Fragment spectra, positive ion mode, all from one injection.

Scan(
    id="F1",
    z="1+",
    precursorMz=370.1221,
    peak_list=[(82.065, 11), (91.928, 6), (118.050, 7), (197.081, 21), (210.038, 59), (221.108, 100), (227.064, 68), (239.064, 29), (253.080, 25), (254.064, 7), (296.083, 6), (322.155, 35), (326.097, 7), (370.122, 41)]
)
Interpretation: Likely formula C19H19N3O3S ([M+H]+, ion C19H20N3O3S+). RT = 305 s.
Candidates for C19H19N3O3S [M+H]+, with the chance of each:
- O=C(O)C[N+]1([O-])CCN(C2=Nc3ccccc3Sc3ccccc32)CC1 (in silico), p=0.19
- not listed, p=0.81
Annotated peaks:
- 82.065 C5H8N+
- 118.050 C4H8NO3+
- 221.108 C15H13N2+ loss of C4H7NO3S
- 227.064 C13H11N2S+ loss of C6H9NO3
- 239.064 C14H11N2S+ loss of C5H9NO3
- 253.080 C15H13N2S+ loss of C4H7NO3
- 254.064 C15H12NOS+ loss of C4H8N2O2
- 322.155 C19H20N3O2+ loss of OS
- 370.122 C19H20N3O3S+ (precursor)

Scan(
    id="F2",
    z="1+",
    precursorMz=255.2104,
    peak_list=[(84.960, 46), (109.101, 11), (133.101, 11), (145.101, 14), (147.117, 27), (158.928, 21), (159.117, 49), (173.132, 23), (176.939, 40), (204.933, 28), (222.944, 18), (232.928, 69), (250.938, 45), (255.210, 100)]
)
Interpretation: Ion formula C19H27+; adduct and structure open. This scan alone may not settle the call. Much of the strong signal is not assigned to this ion. RT = 302 s

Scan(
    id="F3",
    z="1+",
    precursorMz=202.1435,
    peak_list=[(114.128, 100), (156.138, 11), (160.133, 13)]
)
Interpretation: Likely N-Acetylaminooctanoic acid, CCCCCCC(NC(C)=O)C(=O)O (C10H19NO3, [M+H]+). RT = 292 s.
Candidates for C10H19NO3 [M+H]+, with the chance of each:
- N-Acetylaminooctanoic acid, CCCCCCC(NC(C)=O)C(=O)O, p=0.73
- not listed, p=0.27
Annotated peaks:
- 114.128 C7H16N+ loss of C3H4O3
- 156.138 C9H18NO+ loss of CH2O2
- 160.133 C8H18NO2+ loss of C2H2O

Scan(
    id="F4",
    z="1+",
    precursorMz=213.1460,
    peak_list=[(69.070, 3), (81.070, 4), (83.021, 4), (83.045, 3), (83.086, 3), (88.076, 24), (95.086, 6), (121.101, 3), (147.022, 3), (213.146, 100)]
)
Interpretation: Ion formula C10H22NaO3+; adduct and structure open. This ion alone may not settle the call. RT = 304 s

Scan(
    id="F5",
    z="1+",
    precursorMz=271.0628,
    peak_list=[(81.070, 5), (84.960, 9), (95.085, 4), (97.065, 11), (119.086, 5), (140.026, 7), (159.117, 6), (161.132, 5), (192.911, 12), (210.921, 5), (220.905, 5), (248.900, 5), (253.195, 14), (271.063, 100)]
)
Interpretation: Fragments with one fitting formula: 119.086 C9H11+, 97.065 C6H9O+, 95.085 C7H11+, 81.070 C6H9+. RT = 318 s

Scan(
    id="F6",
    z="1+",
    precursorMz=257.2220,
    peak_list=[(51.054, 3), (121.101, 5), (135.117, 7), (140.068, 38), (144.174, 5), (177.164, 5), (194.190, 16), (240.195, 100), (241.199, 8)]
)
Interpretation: Best ion formula, uncertain: C14H29N2O2+. RT = 311 s.
Annotated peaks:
- 121.101 C9H13+ loss of C5H16N2O2
- 135.117 C10H15+ loss of C4H14N2O2
- 144.174 C9H22N+ loss of C5H7NO2
- 177.164 C13H21+ loss of CH8N2O2
- 194.190 C13H24N+ loss of CH5NO2
- 240.195 C14H26NO2+ loss of NH3

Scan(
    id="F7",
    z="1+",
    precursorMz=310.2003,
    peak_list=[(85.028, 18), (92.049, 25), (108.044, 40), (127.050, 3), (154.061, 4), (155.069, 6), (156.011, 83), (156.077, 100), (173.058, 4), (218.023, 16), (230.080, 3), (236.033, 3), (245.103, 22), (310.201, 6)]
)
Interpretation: Best ion formula, uncertain: C17H28NO4+. This scan alone may not settle the call. RT = 284 s

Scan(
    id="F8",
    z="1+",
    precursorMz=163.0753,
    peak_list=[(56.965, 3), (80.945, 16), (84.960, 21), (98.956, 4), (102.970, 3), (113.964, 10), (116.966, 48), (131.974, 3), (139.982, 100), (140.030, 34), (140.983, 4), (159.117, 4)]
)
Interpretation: Ion formula C10H11O2+; adduct and structure open. May be an in-source fragment. Much of the strong signal is not assigned to this ion. RT = 288 s

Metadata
Source: Homo sapiens
MS platform: Q Exactive
Preparation in this study: 80% ethanol extraction of NIST SRM 1950; UHPLC on Phenomenex Kinetex (1.3, 1.7, 2.6 um) and Luna (1.6 um Polar, PS) C18 columns; Thermo Q Exactive, positive mode, DDA MS2.
Sample metadata: material: serum (NIST SRM 1950); extract: 80% ethanol; dose: dilution factor 1; method: Kinetex 2.6 um C18
Study: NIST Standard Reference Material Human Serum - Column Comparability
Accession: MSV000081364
